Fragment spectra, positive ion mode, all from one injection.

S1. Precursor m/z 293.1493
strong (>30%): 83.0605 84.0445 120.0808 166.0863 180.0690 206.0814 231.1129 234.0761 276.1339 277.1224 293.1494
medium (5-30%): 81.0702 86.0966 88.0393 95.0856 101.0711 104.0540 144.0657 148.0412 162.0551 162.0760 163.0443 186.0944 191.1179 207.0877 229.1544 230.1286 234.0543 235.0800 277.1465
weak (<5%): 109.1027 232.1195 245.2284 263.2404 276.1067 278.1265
Best ion formula, uncertain: C15H21N2O4+. Retention time: 1.0 min.
Annotated peaks: 81.0702 C6H9+; 83.0605 C4H7N2+; 84.0445 C4H6NO+; 86.0966 C5H12N+; 88.0393 C3H6NO2+; 95.0856 C7H11+ loss of C8H10N2O4; 101.0711 C4H9N2O+ loss of C11H12O3; 120.0808 C8H10N+ loss of C7H11NO4; 144.0657 C6H10NO3+ loss of C9H11NO; 162.0551 C9H8NO2+ loss of C6H13NO2; 162.0760 C6H12NO4+ loss of C9H9N; 166.0863 C9H12NO2+ loss of C6H9NO2; 180.0690 C12H8N2+•; 191.1179 C11H15N2O+ loss of C4H6O3; 206.0814 C11H12NO3+ loss of C4H9NO; 231.1129 C13H15N2O2+ loss of C2H6O2; 234.0761 C12H12NO4+ loss of C3H9N; 293.1494 C15H21N2O4+ precursor

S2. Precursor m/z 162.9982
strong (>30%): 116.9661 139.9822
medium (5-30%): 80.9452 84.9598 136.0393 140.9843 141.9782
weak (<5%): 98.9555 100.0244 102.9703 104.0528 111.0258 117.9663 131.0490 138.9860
Reads as inorganic or metal-containing ion. Retention time: 0.9 min.

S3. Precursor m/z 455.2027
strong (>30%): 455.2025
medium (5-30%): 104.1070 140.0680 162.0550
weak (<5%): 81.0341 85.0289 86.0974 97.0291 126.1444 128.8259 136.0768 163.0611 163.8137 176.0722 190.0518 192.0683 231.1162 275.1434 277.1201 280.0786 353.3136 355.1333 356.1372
Low-mass fragments fit 136.0768 C8H10NO+, 104.1070 C5H14NO+, 97.0291 C5H5O2+, 81.0341 C5H5O+. Often a marker: 104.1070 (choline); isomers are possible. No confident formula. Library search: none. Retention time: 0.8 min.

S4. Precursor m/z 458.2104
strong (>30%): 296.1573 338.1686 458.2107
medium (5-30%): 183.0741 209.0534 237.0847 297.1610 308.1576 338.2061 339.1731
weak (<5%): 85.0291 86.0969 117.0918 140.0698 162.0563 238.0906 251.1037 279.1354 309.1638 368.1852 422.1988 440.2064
Best ion formula, uncertain: C18H33N3NaO9+. This ion alone may not settle the call. Retention time: 1.0 min.
Annotated peaks: 140.0698 C7H10NO2+; 183.0741 C6H12N2NaO3+; 209.0534 C7H10N2NaO4+; 237.0847 C9H14N2NaO4+; 296.1573 C12H23N3NaO4+ loss of C6H10O5; 308.1576 C13H23N3NaO4+ loss of C5H10O5; 338.1686 C14H25N3NaO5+ loss of C4H8O4; 458.2107 C18H33N3NaO9+ precursor

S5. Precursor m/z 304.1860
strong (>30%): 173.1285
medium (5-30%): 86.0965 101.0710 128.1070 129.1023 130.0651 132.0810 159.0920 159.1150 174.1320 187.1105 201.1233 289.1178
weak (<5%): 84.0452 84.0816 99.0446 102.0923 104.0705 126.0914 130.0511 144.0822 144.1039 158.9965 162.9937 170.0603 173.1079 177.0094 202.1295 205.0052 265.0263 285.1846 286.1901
Ion C13H26N3O5+, likely [M+H]+ of C13H25N3O5; structure open. Retention time: 0.8 min.
Annotated peaks: 86.0965 C5H12N+; 101.0710 C4H9N2O+; 104.0705 C4H10NO2+; 128.1070 C7H14NO+ loss of C6H12N2O4; 129.1023 C6H13N2O+ loss of C7H13NO4; 130.0651 C9H8N+ loss of C4H18N2O5; 132.0810 C9H10N+ loss of C4H16N2O5; 159.0920 C10H11N2+ loss of C3H15NO5; 173.1285 C8H17N2O2+ loss of C5H9NO3; 201.1233 C9H17N2O3+ loss of C4H9NO2

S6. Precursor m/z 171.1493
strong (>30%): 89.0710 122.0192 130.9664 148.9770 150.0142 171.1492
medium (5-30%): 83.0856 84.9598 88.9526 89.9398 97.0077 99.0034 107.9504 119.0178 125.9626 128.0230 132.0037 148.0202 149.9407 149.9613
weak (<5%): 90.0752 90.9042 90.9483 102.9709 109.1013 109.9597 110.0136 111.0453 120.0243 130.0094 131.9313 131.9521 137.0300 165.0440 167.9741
Best ion formula, uncertain: C9H19N2O+. This scan alone may not settle the call. Some main peaks are unassigned, so the spectrum may be mixed. Retention time: 0.8 min.

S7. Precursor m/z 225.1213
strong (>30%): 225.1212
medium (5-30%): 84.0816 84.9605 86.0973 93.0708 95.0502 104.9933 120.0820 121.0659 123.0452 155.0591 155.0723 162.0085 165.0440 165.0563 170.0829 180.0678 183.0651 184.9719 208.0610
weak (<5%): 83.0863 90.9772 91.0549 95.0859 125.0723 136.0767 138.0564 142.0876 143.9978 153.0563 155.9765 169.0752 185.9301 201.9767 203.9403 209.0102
Composition C9H18N2NaO3+; not identified further. This ion alone may not settle the call. Retention time: 0.8 min.

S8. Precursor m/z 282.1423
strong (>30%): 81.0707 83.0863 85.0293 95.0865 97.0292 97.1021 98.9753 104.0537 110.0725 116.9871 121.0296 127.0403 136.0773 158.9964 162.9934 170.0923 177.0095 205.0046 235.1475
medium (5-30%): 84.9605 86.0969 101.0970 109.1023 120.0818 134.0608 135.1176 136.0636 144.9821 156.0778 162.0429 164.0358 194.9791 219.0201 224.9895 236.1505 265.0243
Low-mass fragments fit 101.0970 C6H13O+, 97.1021 C7H13+, 97.0292 C5H5O2+, 95.0865 C7H11+, 86.0969 C5H12N+, 85.0293 C4H5O2+, 83.0863 C6H11+, 81.0707 C6H9+. Often a marker: 86.0969 (leucine or isoleucine immonium); isomers are possible. No confident formula. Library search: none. Retention time: 0.8 min.

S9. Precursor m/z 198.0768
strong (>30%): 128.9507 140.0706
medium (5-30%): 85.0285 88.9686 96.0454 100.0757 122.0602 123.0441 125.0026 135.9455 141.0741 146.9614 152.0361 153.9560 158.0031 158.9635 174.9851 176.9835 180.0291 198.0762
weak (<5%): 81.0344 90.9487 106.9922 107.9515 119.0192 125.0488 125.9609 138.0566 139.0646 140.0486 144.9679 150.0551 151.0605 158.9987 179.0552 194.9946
Best ion formula, uncertain: C9H12NO4+. This scan alone may not settle the call. Some main peaks are unassigned, so the spectrum may be mixed. Retention time: 0.9 min.

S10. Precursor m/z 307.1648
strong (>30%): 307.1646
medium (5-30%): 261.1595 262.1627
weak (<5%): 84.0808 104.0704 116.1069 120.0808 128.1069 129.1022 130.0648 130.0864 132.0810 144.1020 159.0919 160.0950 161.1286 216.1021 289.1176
Best ion formula, uncertain: C16H23N2O4+. This scan alone may not settle the call. Retention time: 0.8 min.
Annotated peaks: 84.0808 C5H10N+; 120.0808 C8H10N+ loss of C8H13NO4; 128.1069 C7H14NO+ loss of C9H9NO3; 144.1020 C7H14NO2+ loss of C9H9NO2; 159.0919 C10H11N2+ loss of C6H12O4; 161.1286 C7H17N2O2+ loss of C9H6O2; 216.1021 C13H14NO2+ loss of C3H9NO2; 261.1595 C15H21N2O2+ loss of CH2O2; 307.1646 C16H23N2O4+ precursor

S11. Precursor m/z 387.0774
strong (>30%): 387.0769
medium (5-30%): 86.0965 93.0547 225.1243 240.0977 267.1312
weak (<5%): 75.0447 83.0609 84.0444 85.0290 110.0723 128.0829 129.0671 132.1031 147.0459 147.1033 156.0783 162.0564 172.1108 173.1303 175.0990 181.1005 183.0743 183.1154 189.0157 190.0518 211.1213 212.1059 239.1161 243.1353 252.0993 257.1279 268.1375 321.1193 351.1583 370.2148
Low-mass fragments fit 93.0547 C3H9O3+, 86.0965 C5H12N+, 85.0290 C4H5O2+, 84.0444 C4H6NO+, 83.0609 C4H7N2+, 75.0447 C3H7O2+. Often a marker: 86.0965 (leucine or isoleucine immonium), 84.0444 (glutamate or glutamine fragment); isomers are possible. No confident formula. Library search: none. Retention time: 0.7 min.

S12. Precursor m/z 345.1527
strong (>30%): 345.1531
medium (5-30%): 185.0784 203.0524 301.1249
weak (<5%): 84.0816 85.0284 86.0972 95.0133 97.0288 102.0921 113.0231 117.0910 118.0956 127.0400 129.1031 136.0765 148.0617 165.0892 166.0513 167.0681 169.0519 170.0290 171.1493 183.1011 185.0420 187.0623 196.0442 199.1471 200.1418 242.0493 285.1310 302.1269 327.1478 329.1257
Precursor loses C2H4O2 to 285.1310. Low-mass fragments fit 113.0231 C5H5O3+, 86.0972 C5H12N+, 85.0284 C4H5O2+, 84.0816 C5H10N+. No confident formula. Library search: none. Retention time: 1.0 min.

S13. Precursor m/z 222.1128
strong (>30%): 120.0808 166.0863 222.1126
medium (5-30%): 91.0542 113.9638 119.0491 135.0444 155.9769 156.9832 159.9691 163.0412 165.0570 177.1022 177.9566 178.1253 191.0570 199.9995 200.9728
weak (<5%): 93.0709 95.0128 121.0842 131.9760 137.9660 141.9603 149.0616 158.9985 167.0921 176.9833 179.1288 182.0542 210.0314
Ion C12H16NO3+, likely [M+H]+ of C12H15NO3; structure open. This scan alone may not settle the call. Retention time: 0.9 min.
Annotated peaks: 91.0542 C7H7+ loss of C5H9NO3; 95.0128 C5H3O2+ loss of C7H13NO; 119.0491 C8H7O+ loss of C4H9NO2; 120.0808 C8H10N+ loss of C4H6O3; 135.0444 C8H7O2+ loss of C4H9NO; 166.0863 C9H12NO2+ loss of C3H4O; 222.1126 C12H16NO3+ precursor

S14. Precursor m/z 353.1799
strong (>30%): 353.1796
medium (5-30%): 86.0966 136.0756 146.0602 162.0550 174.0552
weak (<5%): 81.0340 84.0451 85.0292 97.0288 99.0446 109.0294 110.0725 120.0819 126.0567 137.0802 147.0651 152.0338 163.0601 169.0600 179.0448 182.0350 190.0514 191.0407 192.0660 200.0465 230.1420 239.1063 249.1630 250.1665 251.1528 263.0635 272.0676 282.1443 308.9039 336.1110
Low-mass fragments fit 86.0966 C5H12N+, 85.0292 C4H5O2+. Often a marker: 86.0966 (leucine or isoleucine immonium); isomers are possible. No confident formula. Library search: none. Retention time: 0.9 min.

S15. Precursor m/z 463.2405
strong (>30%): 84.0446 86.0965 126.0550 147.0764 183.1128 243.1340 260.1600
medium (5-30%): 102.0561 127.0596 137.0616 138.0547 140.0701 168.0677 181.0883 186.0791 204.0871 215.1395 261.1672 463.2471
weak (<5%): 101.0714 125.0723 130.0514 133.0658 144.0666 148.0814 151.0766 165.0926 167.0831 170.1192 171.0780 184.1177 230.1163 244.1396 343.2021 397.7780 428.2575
Best ion formula, uncertain: C19H35N4O9+. Retention time: 0.7 min.
Annotated peaks: 84.0446 C4H6NO+; 86.0965 C5H12N+; 102.0561 C4H8NO2+; 126.0550 C6H8NO2+; 138.0547 C7H8NO2+; 140.0701 C7H10NO2+; 147.0764 C5H11N2O3+; 183.1128 C9H15N2O2+; 204.0871 C8H14NO5+; 215.1395 C10H19N2O3+; 243.1340 C11H19N2O4+; 260.1600 C11H22N3O4+

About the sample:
Sample origin: Zea mays
Instrument: Q-Exactive
Preparation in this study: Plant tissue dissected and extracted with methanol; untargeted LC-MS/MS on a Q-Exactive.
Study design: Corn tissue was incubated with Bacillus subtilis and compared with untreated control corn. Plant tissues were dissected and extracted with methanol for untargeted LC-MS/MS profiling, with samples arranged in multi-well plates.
Material: corn plant tissue
Extract: methanol
Treatment: untreated control
Data set: Corn-Bacillus Interaction V
Accession: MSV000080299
